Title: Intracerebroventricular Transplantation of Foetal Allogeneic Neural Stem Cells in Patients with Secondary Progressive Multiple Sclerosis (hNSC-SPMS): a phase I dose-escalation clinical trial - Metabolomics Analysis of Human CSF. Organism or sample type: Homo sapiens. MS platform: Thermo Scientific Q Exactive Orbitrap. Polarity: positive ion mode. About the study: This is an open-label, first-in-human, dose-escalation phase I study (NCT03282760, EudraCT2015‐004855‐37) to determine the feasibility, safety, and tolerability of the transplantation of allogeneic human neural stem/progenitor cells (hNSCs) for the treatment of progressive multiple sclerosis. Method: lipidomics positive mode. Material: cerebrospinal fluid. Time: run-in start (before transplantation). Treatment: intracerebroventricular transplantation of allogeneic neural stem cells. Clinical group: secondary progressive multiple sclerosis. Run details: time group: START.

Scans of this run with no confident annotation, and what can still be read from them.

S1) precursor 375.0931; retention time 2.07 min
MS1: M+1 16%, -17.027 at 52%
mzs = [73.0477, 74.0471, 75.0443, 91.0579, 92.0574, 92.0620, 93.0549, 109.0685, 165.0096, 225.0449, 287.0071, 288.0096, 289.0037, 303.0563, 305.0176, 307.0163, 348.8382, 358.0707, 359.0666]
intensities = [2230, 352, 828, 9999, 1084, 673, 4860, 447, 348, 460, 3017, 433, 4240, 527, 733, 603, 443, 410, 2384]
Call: Formula: undetermined. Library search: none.

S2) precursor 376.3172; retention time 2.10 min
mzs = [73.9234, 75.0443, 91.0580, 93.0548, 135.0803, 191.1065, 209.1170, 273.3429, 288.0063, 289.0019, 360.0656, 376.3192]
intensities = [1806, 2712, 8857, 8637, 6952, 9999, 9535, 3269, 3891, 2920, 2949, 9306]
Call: Ion formula probably C22H43NNaO2+. This ion alone may not settle the call. The spectrum may be mixed.

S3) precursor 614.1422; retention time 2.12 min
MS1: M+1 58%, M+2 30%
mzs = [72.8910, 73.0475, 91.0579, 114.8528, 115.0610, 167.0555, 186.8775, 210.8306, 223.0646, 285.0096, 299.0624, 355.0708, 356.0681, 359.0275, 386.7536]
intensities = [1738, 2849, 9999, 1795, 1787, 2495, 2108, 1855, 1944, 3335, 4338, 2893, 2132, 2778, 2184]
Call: Likely siloxane background ion.

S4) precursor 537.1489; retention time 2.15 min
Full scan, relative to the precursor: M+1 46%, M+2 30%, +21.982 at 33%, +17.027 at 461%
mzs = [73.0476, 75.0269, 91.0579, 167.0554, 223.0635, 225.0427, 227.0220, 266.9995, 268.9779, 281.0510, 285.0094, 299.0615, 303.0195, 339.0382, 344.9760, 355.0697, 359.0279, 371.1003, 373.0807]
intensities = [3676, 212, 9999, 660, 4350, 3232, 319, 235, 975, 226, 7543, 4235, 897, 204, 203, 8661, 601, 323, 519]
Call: Likely siloxane background ion.

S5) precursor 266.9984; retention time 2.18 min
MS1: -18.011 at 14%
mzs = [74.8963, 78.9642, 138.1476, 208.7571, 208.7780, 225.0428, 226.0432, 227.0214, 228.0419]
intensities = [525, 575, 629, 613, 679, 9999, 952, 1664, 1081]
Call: Likely siloxane background ion.

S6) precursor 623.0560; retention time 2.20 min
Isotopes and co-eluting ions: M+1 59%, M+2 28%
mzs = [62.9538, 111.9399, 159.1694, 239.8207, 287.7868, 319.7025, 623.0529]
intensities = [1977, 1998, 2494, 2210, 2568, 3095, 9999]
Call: Likely inorganic or metal-containing ion.

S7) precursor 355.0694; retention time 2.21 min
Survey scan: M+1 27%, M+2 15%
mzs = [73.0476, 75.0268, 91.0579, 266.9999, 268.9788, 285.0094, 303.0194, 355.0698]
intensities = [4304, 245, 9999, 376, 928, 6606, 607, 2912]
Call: Likely siloxane background ion.

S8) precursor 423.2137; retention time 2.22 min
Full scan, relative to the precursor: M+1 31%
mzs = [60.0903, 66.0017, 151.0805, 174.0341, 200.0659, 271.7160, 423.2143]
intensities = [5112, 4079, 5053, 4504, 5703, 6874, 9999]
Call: Ion formula probably C24H32NaO5+. This ion alone may not settle the call. Some main peaks are unassigned, so the spectrum may be mixed.

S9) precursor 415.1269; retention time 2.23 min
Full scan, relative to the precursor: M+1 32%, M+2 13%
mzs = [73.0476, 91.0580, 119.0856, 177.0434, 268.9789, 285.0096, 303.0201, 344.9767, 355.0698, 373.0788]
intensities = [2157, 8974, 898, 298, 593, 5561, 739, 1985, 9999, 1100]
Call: Likely siloxane background ion.

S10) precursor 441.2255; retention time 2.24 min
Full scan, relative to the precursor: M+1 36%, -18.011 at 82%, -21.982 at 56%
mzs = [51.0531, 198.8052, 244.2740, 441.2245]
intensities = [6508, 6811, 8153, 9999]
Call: Composition C24H34NaO6+; not identified further. This ion alone may not settle the call. Some main peaks are unassigned, so the spectrum may be mixed.

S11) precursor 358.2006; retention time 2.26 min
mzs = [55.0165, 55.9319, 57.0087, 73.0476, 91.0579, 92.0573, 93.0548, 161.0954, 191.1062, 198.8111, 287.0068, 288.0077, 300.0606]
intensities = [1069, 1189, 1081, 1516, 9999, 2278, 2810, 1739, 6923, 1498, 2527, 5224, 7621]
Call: Composition C21H28NO4+; not identified further. Some main peaks are unassigned, so the spectrum may be mixed. The spectrum may be mixed.

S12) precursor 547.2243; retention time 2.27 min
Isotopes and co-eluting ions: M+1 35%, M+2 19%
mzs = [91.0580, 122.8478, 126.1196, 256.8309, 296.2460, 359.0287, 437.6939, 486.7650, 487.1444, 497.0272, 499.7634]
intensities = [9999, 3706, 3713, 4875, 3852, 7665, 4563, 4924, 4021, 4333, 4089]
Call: Likely siloxane background ion. A better scan would help confirm this.

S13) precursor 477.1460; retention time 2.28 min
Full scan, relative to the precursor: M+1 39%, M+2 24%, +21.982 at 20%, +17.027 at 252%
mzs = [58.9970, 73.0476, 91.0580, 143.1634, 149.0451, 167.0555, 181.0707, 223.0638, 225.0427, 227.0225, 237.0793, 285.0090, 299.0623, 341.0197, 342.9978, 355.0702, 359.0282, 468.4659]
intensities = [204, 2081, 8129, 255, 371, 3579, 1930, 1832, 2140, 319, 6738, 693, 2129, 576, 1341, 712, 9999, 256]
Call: Likely siloxane background ion.

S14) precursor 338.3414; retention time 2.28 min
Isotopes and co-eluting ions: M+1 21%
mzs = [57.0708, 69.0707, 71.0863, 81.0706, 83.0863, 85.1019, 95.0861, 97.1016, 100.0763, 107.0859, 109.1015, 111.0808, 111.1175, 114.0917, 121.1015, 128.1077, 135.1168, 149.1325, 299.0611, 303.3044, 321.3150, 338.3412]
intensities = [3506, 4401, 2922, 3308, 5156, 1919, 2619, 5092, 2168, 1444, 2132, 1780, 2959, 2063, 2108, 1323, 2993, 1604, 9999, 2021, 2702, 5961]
label = ["C4H9+", "C5H9+", "C5H11+", "C6H9+", "C6H11+", "C6H13+", "C7H11+", "C7H13+", "C5H10NO+", "C8H11+", "C8H13+", "C7H11O+", "C8H15+", "C6H12NO+", "C9H13+", "C7H14NO+", "C10H15+", "C11H17+ (loss of C11H27NO)", "", "C22H39+ (loss of H2O + NH3)", "C22H41O+ (loss of NH3)", "C22H44NO+ (precursor)"]
Call: Composition C22H44NO+; not identified further. Class: Fatty Acyls.

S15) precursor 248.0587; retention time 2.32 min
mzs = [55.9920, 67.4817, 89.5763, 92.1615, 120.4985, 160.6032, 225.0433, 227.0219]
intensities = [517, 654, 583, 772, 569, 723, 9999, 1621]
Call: Likely siloxane background ion. A better scan would help confirm this.

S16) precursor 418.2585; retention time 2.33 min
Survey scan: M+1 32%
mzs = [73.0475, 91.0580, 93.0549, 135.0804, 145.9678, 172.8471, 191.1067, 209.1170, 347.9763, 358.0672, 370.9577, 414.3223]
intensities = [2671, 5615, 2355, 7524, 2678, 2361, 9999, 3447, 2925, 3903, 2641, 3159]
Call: C24H36NO5+; most likely C24H32O5 as [M+NH4]+. No structure assigned. Some main peaks are unassigned, so the spectrum may be mixed.

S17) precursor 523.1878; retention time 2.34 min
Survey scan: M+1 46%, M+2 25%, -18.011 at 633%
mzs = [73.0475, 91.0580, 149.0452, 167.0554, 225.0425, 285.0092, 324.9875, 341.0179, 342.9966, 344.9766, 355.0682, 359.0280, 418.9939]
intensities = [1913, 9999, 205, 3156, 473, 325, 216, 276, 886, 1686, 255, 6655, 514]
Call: Likely siloxane background ion.

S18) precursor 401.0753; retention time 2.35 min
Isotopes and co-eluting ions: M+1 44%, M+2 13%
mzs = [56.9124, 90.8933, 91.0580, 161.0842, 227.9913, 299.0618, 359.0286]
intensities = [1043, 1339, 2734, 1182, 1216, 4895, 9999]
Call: Likely siloxane background ion.

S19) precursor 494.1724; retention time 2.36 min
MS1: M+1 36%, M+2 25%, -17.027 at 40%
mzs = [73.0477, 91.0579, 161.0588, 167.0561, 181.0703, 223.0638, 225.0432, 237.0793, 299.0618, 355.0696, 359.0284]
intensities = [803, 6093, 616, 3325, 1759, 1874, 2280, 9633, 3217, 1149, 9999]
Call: Likely siloxane background ion.

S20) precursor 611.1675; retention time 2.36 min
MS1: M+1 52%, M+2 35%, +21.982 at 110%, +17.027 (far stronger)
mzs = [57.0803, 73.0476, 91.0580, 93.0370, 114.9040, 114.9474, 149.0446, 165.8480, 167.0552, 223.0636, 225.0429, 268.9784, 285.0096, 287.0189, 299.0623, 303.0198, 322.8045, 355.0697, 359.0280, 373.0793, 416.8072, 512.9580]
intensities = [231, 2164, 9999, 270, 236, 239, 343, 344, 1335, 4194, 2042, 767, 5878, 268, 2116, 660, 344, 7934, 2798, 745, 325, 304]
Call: Likely siloxane background ion.

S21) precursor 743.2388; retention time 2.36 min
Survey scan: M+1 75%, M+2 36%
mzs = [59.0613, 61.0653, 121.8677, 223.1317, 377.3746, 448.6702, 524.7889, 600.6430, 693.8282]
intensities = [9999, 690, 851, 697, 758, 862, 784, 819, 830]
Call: Formula: undetermined. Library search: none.

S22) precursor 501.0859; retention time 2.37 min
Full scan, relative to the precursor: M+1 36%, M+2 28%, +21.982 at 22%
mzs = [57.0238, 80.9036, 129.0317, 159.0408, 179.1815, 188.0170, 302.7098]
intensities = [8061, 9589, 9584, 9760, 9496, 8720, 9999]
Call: Ion formula probably C23H21F3KN2O3S+. This ion alone may not settle the call. Some main peaks are unassigned, so the spectrum may be mixed.
